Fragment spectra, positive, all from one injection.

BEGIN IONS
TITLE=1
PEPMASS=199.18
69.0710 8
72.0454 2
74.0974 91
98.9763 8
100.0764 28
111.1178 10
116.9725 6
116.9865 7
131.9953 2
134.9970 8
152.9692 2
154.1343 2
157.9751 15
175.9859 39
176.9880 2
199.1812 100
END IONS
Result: By mass alone: 111.1178 C8H15+, 100.0764 C5H10NO+, 74.0974 C4H12N+. Retention time: 12.9 min.

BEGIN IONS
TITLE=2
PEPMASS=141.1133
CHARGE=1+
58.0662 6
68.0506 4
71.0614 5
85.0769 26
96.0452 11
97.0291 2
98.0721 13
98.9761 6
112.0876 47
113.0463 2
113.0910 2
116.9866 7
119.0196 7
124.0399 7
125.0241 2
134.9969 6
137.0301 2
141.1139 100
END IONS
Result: By mass alone: 85.0769 C4H9N2+. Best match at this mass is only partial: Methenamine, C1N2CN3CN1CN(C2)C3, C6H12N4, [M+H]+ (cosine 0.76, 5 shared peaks). Retention time: 12.9 min.

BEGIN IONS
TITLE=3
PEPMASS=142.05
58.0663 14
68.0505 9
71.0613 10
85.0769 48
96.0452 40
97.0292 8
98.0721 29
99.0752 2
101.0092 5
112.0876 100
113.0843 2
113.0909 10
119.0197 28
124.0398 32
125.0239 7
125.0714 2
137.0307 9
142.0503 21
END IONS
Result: By mass alone: 124.0398 C6H6NO2+, 97.0292 C5H5O2+, 96.0452 C5H6NO+. Retention time: 12.9 min.

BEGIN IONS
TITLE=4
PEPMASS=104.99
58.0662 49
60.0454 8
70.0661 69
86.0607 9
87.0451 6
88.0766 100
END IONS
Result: Not annotated. Retention time: 12.9 min.

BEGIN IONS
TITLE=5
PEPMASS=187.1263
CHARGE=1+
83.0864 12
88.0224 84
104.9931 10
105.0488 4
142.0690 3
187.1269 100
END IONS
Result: By mass alone: 83.0864 C6H11+. Retention time: 12.9 min.

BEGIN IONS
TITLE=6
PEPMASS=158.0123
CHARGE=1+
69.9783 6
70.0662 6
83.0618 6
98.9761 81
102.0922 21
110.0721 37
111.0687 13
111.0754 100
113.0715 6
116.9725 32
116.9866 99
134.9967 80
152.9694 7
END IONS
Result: Reads as inorganic or metal-containing ion. Retention time: 12.9 min.

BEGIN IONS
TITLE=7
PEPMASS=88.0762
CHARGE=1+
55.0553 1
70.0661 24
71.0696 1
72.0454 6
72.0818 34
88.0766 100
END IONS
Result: By mass alone: 72.0818 C4H10N+. Retention time: 12.9 min.

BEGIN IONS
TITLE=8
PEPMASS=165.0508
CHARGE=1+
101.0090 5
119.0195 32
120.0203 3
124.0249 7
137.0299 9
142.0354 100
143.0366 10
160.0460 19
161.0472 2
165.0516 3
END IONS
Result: Reads as magnesium adduct ion (MgC6H9N2O2+). Retention time: 12.9 min.

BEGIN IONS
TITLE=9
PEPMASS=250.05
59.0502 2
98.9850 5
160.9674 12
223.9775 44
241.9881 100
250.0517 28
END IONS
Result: Reads as inorganic or metal-containing ion. Retention time: 13.0 min.

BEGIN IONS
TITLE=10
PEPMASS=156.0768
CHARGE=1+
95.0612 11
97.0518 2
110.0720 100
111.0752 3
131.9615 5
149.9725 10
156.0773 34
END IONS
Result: By mass alone: 95.0612 C5H7N2+. Retention time: 13.0 min.

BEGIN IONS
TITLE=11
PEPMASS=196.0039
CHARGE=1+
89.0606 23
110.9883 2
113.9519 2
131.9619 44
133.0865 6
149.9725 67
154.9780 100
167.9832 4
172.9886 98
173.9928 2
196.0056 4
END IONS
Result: Reads as inorganic or metal-containing ion. Retention time: 13.1 min.

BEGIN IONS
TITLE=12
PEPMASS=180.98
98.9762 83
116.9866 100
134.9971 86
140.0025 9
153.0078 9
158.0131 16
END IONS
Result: Reads as calcium adduct ion (CaC4H3N3O3+). Retention time: 13.1 min.

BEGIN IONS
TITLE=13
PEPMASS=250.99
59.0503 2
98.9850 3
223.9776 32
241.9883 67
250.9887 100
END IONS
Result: Reads as inorganic or metal-containing ion. Retention time: 13.2 min.

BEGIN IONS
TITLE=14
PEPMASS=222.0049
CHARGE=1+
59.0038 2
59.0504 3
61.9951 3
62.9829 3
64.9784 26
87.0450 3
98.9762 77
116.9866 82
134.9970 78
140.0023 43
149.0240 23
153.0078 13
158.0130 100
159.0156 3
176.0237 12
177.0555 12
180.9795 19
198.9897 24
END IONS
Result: Reads as calcium adduct ion (CaC6H9NO4Na+). Retention time: 13.2 min.

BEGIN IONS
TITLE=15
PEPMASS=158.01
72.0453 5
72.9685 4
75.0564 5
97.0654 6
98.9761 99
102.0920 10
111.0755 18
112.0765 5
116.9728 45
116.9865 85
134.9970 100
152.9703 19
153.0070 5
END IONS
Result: Reads as inorganic or metal-containing ion. Retention time: 13.3 min.

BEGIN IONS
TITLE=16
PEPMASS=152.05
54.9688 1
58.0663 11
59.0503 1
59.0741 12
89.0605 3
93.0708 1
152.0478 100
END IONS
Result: By mass alone: 89.0605 C4H9O2+. Possible markers: 89.0605 (polyethylene glycol unit). Retention time: 13.4 min.

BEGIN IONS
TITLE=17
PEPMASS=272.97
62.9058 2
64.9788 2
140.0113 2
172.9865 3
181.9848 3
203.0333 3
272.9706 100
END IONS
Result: Reads as inorganic or metal-containing ion. Retention time: 13.5 min.

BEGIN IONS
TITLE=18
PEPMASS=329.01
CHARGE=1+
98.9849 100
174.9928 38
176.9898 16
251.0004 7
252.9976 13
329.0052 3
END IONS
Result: No annotation. Retention time: 13.6 min.

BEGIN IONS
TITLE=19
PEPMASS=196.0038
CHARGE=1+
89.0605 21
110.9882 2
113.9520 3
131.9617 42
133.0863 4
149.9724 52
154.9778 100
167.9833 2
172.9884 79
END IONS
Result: Reads as inorganic or metal-containing ion. Retention time: 13.6 min.

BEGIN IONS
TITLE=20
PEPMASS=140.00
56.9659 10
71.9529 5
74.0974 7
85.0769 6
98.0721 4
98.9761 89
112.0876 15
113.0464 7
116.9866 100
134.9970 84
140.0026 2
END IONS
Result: Reads as inorganic or metal-containing ion. Retention time: 13.6 min.

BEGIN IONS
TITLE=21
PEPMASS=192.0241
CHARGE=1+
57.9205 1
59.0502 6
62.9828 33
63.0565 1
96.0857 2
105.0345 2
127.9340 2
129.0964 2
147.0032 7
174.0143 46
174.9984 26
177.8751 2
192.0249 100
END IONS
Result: No annotation. Retention time: 13.7 min.

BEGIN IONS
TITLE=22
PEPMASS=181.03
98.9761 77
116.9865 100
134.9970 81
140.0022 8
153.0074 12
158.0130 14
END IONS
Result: Reads as calcium adduct ion (CaC9H10Na+). Retention time: 13.7 min.

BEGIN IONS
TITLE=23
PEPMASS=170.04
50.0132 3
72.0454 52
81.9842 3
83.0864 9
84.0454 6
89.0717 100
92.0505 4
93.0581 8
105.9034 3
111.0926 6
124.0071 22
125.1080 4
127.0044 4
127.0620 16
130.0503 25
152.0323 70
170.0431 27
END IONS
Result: By mass alone: 84.0454 C4H6NO+. Retention time: 13.7 min.

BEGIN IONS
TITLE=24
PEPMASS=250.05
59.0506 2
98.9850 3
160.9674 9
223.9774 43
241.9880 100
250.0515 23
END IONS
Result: Reads as inorganic or metal-containing ion. Retention time: 13.7 min.

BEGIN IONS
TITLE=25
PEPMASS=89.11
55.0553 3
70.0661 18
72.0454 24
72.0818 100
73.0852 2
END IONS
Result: By mass alone: 72.0818 C4H10N+. Retention time: 13.7 min.

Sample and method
Mass spectrometer: Q Exactive
Preparation in this study: Chemical standards dissolved in methanol, 2 µl injection, positive mode MS/MS on Q Exactive.
Run type: standard
Material: chemical standards of root exudate compounds
Method: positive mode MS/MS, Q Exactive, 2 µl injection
Extract: methanol
Dataset: Library of exudate compounds
Accession: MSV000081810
